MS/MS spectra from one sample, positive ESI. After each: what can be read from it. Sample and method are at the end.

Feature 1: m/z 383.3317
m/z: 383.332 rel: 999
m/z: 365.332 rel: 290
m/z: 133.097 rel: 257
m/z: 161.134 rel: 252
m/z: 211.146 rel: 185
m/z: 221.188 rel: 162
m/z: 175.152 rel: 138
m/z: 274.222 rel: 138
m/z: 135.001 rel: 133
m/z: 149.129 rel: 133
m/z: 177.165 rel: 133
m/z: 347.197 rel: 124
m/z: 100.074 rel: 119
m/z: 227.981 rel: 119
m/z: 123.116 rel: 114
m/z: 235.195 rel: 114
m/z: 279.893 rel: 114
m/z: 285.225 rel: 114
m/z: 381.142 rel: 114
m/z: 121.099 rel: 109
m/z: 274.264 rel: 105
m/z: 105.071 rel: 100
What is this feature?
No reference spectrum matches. No confident formula. Small ions: 123.116 C9H15+. Elutes at 7.5 min.

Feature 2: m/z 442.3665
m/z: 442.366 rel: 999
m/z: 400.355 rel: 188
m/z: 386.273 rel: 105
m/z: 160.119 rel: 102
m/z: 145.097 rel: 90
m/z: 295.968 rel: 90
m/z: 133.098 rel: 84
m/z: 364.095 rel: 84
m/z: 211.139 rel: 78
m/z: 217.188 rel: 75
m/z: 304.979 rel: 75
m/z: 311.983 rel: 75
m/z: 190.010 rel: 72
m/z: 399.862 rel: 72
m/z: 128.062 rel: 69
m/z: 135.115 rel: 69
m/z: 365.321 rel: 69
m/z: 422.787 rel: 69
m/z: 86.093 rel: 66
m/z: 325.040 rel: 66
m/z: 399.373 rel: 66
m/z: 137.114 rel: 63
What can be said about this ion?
Ion formula probably C29H48NO2+. Elutes at 7.5 min.

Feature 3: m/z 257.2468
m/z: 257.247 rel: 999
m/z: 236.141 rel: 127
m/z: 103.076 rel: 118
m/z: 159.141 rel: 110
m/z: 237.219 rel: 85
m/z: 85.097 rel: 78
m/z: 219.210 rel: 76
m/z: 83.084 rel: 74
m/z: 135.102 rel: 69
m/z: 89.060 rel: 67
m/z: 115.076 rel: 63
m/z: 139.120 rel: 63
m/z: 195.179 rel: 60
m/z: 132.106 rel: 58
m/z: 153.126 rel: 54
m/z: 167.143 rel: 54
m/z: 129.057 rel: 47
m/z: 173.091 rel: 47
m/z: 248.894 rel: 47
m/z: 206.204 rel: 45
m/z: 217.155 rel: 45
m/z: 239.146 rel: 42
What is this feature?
Ion formula probably C16H33O2+. May be an in-source fragment. Elutes at 7.7 min.

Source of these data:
Source: Mus musculus
Mass spectrometer: maXis
Health: autism spectrum disorder model
Study: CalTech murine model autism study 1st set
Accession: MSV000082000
